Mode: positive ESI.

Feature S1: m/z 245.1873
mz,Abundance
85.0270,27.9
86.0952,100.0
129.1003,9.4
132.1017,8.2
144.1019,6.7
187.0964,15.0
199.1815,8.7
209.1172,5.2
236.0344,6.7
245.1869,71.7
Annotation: The ion is C12H25N2O3+. This scan alone may not settle the call. tR 2.1 min.

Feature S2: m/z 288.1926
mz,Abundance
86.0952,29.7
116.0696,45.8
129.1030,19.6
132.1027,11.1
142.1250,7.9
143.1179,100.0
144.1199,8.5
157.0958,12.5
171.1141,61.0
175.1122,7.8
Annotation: By mass alone: 132.1027 C6H14NO2+, 129.1030 C6H13N2O+, 116.0696 C5H10NO2+. No formula scored well. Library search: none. tR 2.1 min.

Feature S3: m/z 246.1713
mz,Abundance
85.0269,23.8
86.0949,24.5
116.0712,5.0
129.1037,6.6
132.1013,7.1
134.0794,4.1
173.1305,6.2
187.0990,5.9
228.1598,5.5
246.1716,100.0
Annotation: The ion is C12H24NO4+. This scan alone may not settle the call. tR 2.1 min.

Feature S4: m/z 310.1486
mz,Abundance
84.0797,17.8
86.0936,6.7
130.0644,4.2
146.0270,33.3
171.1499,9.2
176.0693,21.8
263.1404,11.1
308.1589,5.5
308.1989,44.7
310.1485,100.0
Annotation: Best ion formula, uncertain: C16H24NO3S+. This scan alone may not settle the call. tR 2.1 min.

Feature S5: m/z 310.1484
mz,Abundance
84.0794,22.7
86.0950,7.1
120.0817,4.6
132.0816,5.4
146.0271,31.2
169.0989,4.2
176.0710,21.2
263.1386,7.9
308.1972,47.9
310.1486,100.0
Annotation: Best ion formula, uncertain: C16H24NO3S+. This scan alone may not settle the call. tR 2.2 min.

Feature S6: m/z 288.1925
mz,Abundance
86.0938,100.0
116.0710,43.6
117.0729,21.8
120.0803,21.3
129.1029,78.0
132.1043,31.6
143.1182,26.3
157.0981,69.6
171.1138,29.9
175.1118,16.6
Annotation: By mass alone: 129.1029 C6H13N2O+, 120.0803 C8H10N+, 116.0710 C5H10NO2+. No formula scored well. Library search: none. tR 2.2 min.

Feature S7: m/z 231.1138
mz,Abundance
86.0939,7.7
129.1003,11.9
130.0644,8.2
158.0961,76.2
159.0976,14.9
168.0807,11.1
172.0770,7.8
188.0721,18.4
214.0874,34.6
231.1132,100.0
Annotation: C13H15N2O2+; most likely C13H14N2O2 as [M+H]+. No structure assigned. Estimated probability 0.81. tR 2.2 min.
Possible structures for C13H14N2O2 [M+H]+ (probability): Tetrahydroharman-3-carboxylic acid, CC1NC(C(=O)O)Cc2c1[nH]c1ccccc21: 0.14; not listed: 0.86
Peak assignments: 130.0644: C9H8N+ loss of C4H7NO2; 158.0961: C11H12N+ loss of C2H3NO2; 168.0807: C12H10N+ loss of CH5NO2; 214.0874: C13H12NO2+ loss of NH3; 231.1132: precursor

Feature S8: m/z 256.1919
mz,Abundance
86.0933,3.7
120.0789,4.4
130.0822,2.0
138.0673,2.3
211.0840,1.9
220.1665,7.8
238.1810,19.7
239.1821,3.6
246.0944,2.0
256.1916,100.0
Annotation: C14H26NO3+; most likely C14H25NO3 as [M+H]+. No structure assigned. Estimated probability 0.79. tR 2.2 min.
Peak assignments: 138.0673: C8H10O2+•; 238.1810: C14H24NO2+ loss of H2O; 256.1916: precursor

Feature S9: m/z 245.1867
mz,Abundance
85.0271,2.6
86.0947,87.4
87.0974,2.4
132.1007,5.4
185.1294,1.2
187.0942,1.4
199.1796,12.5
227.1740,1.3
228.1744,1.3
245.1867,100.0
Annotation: The ion is C12H25N2O3+. This scan alone may not settle the call. tR 2.2 min.

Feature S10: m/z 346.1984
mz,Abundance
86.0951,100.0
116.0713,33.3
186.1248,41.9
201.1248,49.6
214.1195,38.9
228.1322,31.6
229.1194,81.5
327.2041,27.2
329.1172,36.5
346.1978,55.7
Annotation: Best ion formula, uncertain: C15H28N3O6+. tR 2.2 min.

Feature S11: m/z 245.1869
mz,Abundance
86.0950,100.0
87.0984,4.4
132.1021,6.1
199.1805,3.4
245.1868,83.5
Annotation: The ion is C12H25N2O3+. This scan alone may not settle the call. tR 2.2 min.

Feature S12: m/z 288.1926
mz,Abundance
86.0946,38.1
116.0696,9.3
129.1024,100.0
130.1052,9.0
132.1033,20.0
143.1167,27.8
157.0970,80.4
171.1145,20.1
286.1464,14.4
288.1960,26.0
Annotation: C13H26N3O4+; most likely C13H25N3O4 as [M+H]+. No structure assigned. This scan alone may not settle the call. Estimated probability 0.75. tR 2.2 min.
Possible structures for C13H25N3O4 [M+H]+ (probability): Ile-Gly-Val, CCC(C)C(N)C(=O)NCC(=O)NC(C(=O)O)C(C)C: 0.10; Gly-Ile-Val, CCC(C)C(NC(=O)CN)C(=O)NC(C(=O)O)C(C)C: 0.06; Gly-Leu-Val, CC(C)CC(NC(=O)CN)C(=O)NC(C(=O)O)C(C)C: 0.04; Leu-Gly-Val, CC(C)CC(N)C(=O)NCC(=O)NC(C(=O)O)C(C)C: 0.04; not listed: 0.76
Peak assignments: 116.0696: C5H10NO2+ loss of C8H16N2O2; 129.1024: C6H13N2O+ loss of C7H13NO3; 157.0970: C7H13N2O2+ loss of C6H13NO2

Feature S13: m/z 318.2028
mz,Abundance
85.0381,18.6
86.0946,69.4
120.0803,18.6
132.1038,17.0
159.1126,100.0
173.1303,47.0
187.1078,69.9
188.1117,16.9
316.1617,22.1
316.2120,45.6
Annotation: The ion is C14H28N3O5+. This scan alone may not settle the call. tR 2.2 min.

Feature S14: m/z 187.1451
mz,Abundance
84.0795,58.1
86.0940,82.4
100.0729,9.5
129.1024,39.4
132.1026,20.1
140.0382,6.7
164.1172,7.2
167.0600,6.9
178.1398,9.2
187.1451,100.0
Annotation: The ion is C9H19N2O2+. This scan alone may not settle the call. tR 2.3 min.

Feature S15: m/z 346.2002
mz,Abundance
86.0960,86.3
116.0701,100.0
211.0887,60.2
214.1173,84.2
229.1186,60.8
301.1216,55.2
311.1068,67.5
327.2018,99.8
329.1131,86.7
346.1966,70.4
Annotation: Best ion formula, uncertain: C15H28N3O6+. This scan alone may not settle the call. tR 2.3 min.

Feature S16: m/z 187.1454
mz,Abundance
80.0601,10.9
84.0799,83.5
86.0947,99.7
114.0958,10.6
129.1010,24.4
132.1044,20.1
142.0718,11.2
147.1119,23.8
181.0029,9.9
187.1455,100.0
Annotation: The ion is C9H19N2O2+. This scan alone may not settle the call. tR 2.3 min.

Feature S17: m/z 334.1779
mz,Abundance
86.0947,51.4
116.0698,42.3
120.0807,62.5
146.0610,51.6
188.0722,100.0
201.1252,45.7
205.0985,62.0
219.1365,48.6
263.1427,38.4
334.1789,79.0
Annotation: C17H24N3O4+; most likely C17H23N3O4 as [M+H]+. No structure assigned. Estimated probability 0.84. tR 2.3 min.
Possible structures for C17H23N3O4 [M+H]+ (probability): CC(C)C(CNO)C(=O)NC(Cc1c[nH]c2ccccc12)C(=O)O: 0.07; CC(C)C(O)C(N)C(=O)NC(Cc1c[nH]c2ccccc12)C(=O)O (in silico): 0.04; not listed: 0.89
Peak assignments: 116.0698: C5H10NO2+; 120.0807: C8H10N+; 146.0610: C9H8NO+ loss of C8H16N2O3; 201.1252: C12H15N3+•; 205.0985: C11H13N2O2+ loss of C6H11NO2; 263.1427: C17H17N3+•; 334.1789: precursor

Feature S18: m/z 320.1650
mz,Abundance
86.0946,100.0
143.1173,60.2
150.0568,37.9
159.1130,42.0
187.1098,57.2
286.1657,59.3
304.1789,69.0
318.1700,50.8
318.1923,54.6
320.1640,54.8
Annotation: Best ion formula, uncertain: C13H26N3O4S+. This scan alone may not settle the call. tR 2.3 min.

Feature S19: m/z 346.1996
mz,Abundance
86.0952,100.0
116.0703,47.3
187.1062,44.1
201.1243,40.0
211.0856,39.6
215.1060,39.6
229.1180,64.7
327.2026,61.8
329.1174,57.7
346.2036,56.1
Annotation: By mass alone: 116.0703 C5H10NO2+. No formula scored well. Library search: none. tR 2.3 min.

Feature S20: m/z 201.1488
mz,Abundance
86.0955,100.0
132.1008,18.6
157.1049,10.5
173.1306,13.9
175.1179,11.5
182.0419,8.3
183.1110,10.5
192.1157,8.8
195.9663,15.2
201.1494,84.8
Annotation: No formula scored well. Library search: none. tR 2.3 min.

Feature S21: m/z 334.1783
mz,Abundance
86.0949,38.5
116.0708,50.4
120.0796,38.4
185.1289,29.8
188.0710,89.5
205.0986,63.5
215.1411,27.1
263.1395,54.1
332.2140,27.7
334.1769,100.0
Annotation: C17H24N3O4+; most likely C17H23N3O4 as [M+H]+. No structure assigned. This scan alone may not settle the call. Estimated probability 0.78. tR 2.3 min.
Peak assignments: 116.0708: C5H10NO2+; 185.1289: C9H17N2O2+ loss of C8H7NO2; 188.0710: C11H10NO2+ loss of C6H14N2O2; 205.0986: C11H13N2O2+ loss of C6H11NO2; 215.1411: C13H17N3+•; 263.1395: C14H19N2O3+ loss of C3H5NO; 334.1769: precursor

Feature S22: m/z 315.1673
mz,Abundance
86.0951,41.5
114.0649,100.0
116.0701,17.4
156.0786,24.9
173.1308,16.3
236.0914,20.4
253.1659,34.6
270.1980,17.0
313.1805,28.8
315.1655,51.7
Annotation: By mass alone: 116.0701 C5H10NO2+. No formula scored well. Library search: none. tR 2.3 min.

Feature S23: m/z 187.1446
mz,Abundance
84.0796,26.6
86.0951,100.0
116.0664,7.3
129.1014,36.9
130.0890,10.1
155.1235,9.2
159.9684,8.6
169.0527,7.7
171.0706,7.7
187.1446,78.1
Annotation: C9H19N2O2+; most likely C9H18N2O2 as [M+H]+. No structure assigned. tR 2.3 min.

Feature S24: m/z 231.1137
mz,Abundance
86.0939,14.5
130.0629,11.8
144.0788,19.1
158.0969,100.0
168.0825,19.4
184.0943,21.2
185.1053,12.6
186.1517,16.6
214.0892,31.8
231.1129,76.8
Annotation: C13H15N2O2+; most likely C13H14N2O2 as [M+H]+. No structure assigned. tR 2.3 min.

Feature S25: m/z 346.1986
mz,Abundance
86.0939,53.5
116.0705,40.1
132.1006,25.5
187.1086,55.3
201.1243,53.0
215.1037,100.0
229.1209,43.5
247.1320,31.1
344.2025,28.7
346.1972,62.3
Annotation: Best ion formula, uncertain: C15H28N3O6+. Estimated probability 0.61. tR 2.3 min.
Possible structures for C15H27N3O6 [M+H]+ (probability): Val-Asp-Ile, CCC(C)C(NC(=O)C(CC(=O)O)NC(=O)C(N)C(C)C)C(=O)O: 0.19; Val-Asp-Leu, CC(C)CC(NC(=O)C(CC(=O)O)NC(=O)C(N)C(C)C)C(=O)O: 0.06; not listed: 0.75
Peak assignments: 116.0705: C5H10NO2+; 187.1086: C8H15N2O3+ loss of C7H13NO3; 201.1243: C9H17N2O3+ loss of C6H11NO3; 215.1037: C9H15N2O4+ loss of C6H13NO2; 229.1209: C13H15N3O+•; 247.1320: C13H17N3O2+•; 346.1972: precursor

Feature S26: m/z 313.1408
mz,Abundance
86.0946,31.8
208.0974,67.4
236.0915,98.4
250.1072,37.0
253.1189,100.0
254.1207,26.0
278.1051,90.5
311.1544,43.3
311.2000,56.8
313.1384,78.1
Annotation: Best ion formula, uncertain: C14H21N2O6+. This scan alone may not settle the call. tR 2.3 min.

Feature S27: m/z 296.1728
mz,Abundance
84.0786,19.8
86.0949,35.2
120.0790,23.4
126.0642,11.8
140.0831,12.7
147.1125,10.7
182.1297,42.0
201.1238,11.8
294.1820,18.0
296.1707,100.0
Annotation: By mass alone: 147.1125 C6H15N2O2+. No formula scored well. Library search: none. tR 2.3 min.

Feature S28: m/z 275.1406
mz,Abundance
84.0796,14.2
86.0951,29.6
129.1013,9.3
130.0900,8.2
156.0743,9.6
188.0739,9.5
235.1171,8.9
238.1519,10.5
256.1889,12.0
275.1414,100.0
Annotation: No formula scored well. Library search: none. tR 2.3 min.

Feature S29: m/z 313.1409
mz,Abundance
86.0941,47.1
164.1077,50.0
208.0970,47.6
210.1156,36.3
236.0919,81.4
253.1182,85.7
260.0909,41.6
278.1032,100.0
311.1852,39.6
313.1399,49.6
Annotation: Best ion formula, uncertain: C14H21N2O6+. Estimated probability 0.76. tR 2.4 min.
Peak assignments: 164.1077: C10H14NO+ loss of C4H7NO5; 208.0970: C11H14NO3+ loss of C3H7NO3; 236.0919: C12H14NO4+ loss of C2H7NO2; 253.1182: C12H17N2O4+ loss of C2H4O2; 260.0909: C14H14NO4+ loss of 2 H2O + NH3; 278.1032: C14H16NO5+ loss of H2O + NH3; 313.1399: precursor

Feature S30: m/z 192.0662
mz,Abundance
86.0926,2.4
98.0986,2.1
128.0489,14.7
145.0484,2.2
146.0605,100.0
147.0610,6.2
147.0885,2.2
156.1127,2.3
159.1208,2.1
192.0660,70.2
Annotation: C10H10NO3+; most likely C10H9NO3 as [M+H]+. No structure assigned. This scan alone may not settle the call. Estimated probability 0.81. tR 2.4 min.
Possible structures for C10H9NO3 [M+H]+ (probability): 5-hydroxyindole-3-acetic acid, O=C(O)Cc1c[nH]c2ccc(O)cc12: 0.27; not listed: 0.73
Peak assignments: 128.0489: C9H6N+ loss of CH2O2 + H2O; 146.0605: C9H8NO+ loss of CH2O2; 192.0660: precursor

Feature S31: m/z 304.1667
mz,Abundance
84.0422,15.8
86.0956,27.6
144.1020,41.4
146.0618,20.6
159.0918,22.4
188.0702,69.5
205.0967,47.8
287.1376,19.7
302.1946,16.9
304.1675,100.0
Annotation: [M+H]+ of C16H21N3O3; probably Val-trp, CC(C)C(N)C(=O)NC(Cc1c[nH]c2ccccc12)C(=O)O or a near isomer. Estimated probability 0.75. tR 2.4 min.
Possible structures for C16H21N3O3 [M+H]+ (probability): Val-trp, CC(C)C(N)C(=O)NC(Cc1c[nH]c2ccccc12)C(=O)O: 0.23; 2-(2-aminopentanoylamino)-3-(1H-indol-3-yl)propanoic acid, CCCC(N)C(=O)NC(Cc1c[nH]c2ccccc12)C(=O)O: 0.20; not listed: 0.57
Peak assignments: 86.0956: C5H12N+; 144.1020: C7H14NO2+ loss of C9H8N2O; 159.0918: C10H11N2+ loss of C6H11NO3; 188.0702: C11H10NO2+ loss of C5H12N2O; 205.0967: C11H13N2O2+ loss of C5H9NO; 287.1376: C16H19N2O3+ loss of NH3; 304.1675: precursor

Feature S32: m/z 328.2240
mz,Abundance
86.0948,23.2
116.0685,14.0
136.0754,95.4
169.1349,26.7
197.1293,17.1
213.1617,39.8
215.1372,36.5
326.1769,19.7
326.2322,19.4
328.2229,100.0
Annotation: The ion is C16H30N3O4+. This scan alone may not settle the call. tR 2.4 min.

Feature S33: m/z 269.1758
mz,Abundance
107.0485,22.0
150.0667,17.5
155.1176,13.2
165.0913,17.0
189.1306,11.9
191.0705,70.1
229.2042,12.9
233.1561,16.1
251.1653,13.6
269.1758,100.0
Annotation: C15H25O4+; most likely C15H24O4 as [M+H]+. No structure assigned. tR 2.4 min.

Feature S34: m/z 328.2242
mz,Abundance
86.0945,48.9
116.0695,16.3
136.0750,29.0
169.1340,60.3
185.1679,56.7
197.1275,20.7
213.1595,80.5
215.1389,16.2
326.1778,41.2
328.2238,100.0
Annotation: C16H30N3O4+; most likely C16H29N3O4 as [M+H]+. No structure assigned. tR 2.4 min.

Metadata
Source: Mus musculus
Acquired on: maXis
Preparation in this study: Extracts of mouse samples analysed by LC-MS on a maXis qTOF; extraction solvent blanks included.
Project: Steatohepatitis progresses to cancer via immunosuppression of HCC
